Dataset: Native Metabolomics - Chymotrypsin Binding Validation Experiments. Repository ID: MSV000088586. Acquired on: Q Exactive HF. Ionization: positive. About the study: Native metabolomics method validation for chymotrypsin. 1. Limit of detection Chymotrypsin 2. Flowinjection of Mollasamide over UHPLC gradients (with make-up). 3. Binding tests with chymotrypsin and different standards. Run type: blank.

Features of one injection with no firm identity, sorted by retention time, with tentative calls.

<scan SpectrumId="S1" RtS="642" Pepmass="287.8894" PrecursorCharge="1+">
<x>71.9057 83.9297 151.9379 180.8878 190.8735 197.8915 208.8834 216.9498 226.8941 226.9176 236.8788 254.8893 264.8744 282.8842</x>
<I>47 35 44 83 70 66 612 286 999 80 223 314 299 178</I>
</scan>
Reads as inorganic or metal-containing ion.

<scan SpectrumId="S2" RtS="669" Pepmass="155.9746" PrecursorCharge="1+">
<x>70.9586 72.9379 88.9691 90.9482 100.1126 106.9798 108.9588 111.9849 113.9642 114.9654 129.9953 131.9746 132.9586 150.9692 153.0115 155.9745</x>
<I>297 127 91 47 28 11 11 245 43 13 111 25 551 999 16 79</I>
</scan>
Reads as inorganic or metal-containing ion.

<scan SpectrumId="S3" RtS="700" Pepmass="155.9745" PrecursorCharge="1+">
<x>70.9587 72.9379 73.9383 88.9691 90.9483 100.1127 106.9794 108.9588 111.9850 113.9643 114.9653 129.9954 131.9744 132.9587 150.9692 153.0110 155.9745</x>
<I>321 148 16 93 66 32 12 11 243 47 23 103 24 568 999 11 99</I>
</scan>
Reads as inorganic or metal-containing ion.

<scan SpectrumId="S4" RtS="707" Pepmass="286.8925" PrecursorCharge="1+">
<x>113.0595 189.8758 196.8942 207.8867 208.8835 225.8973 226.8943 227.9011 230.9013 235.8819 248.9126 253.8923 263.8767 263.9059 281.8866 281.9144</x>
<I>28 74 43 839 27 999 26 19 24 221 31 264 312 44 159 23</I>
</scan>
Reads as inorganic or metal-containing ion.

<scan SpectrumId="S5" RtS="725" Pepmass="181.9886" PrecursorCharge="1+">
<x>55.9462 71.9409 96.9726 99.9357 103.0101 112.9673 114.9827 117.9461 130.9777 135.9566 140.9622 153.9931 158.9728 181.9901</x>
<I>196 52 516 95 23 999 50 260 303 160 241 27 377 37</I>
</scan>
Reads as inorganic or metal-containing ion.

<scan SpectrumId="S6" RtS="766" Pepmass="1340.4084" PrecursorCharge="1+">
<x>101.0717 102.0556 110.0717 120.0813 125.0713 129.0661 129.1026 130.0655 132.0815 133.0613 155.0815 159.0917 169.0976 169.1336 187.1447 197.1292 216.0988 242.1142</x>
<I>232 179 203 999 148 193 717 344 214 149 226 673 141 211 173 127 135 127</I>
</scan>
Small ions: 169.0976 C8H13N2O2+, 132.0815 C9H10N+, 130.0655 C9H8N+, 129.1026 C6H13N2O+, 129.0661 C5H9N2O2+, 125.0713 C6H9N2O+, 120.0813 C8H10N+, 110.0717 C5H8N3+, 102.0556 C4H8NO2+, 101.0717 C4H9N2O+. Formula: undetermined. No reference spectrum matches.

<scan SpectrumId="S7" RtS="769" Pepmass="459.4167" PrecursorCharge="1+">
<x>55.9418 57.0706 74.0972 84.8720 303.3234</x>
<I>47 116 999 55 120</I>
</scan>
Small ions: 74.0972 C4H12N+. Formula candidates: C26H55N2O4+ (score 0.11, explains 47%). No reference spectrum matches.

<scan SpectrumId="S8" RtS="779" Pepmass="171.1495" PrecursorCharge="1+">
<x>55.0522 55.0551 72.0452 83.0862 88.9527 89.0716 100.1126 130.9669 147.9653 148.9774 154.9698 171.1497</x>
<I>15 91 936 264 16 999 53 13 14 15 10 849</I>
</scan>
Ion C9H19N2O+, likely [M+H]+ of C9H18N2O; structure open.
Chance of each structure for C9H18N2O [M+H]+: 3-Cyclohexyl-1,1-dimethylurea, CN(C)C(=O)NC1CCCCC1: 24% | none of these: 76%
Peak formulas, by exact mass: 55.0551 C4H7+ (C5H12N2O lost) | 72.0452 C3H6NO+ (C6H13N lost) | 83.0862 C6H11+ (C3H8N2O lost) | 89.0716 C3H9N2O+ (C6H10 lost) | 100.1126 C6H14N+ (C3H5NO lost) | 171.1497 precursor

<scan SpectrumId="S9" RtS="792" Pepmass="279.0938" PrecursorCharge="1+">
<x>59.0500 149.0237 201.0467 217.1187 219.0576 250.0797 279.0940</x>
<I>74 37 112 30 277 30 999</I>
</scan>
Tentative composition C18H16OP+.

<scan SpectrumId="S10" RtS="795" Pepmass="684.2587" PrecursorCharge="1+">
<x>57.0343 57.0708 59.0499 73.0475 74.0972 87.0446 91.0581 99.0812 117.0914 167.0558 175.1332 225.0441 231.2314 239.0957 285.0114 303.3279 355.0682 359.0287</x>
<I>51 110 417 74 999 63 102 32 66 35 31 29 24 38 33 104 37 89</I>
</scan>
Small ions: 117.0914 C6H13O2+, 87.0446 C4H7O2+, 74.0972 C4H12N+. Formula: undetermined. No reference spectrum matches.

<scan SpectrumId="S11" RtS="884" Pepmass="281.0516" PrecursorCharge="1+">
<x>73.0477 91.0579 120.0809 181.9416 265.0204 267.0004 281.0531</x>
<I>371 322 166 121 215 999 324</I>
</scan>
Reads as siloxane background ion.

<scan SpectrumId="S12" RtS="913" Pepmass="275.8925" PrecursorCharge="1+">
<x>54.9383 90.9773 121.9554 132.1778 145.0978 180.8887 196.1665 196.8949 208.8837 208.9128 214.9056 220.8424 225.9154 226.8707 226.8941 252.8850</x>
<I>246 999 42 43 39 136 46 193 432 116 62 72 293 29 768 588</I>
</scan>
Reads as inorganic or metal-containing ion.

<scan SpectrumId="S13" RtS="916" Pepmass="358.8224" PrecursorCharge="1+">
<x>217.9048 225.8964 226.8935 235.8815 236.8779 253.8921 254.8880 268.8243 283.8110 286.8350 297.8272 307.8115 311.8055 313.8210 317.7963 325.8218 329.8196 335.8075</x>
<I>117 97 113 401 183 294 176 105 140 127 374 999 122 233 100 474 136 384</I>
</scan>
Reads as inorganic or metal-containing ion.

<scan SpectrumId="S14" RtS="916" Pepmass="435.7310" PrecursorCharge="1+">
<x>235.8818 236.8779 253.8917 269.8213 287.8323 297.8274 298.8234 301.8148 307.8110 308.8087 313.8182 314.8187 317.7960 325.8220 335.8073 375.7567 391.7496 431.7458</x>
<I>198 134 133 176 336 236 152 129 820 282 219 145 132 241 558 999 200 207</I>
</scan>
Reads as inorganic or metal-containing ion.

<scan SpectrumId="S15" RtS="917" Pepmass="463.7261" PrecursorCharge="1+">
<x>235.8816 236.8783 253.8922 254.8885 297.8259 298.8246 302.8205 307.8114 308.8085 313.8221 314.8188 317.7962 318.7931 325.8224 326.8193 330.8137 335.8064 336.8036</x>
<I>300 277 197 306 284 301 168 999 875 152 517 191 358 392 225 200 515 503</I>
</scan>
Reads as inorganic or metal-containing ion.

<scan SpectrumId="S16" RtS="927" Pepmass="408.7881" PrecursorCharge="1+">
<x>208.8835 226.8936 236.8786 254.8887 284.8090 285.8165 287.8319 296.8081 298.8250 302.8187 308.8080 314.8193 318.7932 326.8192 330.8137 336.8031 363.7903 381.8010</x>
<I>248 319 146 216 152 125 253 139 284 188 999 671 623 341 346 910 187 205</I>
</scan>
Reads as inorganic or metal-containing ion.

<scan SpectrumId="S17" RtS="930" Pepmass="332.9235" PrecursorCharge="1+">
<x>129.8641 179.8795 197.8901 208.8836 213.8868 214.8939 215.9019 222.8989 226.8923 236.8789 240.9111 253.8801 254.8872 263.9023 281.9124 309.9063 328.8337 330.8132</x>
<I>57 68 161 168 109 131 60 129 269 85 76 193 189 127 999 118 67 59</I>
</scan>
Reads as inorganic or metal-containing ion.

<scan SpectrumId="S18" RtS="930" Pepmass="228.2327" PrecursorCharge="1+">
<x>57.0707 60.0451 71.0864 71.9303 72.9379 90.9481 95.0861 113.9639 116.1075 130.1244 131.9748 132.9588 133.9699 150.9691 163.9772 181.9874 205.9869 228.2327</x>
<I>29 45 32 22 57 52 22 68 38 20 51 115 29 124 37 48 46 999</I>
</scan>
Tentative composition C14H30NO+. This spectrum alone may not be enough to confirm it.

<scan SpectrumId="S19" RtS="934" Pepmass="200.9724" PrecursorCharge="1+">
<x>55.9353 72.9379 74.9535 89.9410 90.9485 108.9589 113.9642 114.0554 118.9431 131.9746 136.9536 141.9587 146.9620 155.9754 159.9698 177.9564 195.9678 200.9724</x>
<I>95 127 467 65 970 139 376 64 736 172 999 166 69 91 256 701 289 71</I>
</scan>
Reads as inorganic or metal-containing ion.

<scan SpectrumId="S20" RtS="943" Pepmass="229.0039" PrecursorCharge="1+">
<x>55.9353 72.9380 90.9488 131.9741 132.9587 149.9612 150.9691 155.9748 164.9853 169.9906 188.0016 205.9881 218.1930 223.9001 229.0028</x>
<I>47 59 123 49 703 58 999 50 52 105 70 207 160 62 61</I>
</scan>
Reads as inorganic or metal-containing ion.

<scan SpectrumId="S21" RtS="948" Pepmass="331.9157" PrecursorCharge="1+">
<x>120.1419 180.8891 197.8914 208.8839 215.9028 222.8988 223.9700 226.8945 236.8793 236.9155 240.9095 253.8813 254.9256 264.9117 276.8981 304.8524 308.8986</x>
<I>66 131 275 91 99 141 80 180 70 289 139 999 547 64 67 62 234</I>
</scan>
Reads as inorganic or metal-containing ion.

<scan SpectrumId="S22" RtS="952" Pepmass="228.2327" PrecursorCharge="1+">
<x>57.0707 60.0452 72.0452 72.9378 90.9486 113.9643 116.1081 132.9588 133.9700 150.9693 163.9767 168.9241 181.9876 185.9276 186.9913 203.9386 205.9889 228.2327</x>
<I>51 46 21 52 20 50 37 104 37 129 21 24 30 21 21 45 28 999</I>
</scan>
Tentative composition C14H30NO+. This spectrum alone may not be enough to confirm it.

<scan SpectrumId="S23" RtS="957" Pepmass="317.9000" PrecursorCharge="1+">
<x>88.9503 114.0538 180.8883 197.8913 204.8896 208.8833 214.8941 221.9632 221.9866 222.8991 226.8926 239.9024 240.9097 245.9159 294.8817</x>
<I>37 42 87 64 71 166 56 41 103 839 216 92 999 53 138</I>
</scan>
Reads as inorganic or metal-containing ion.
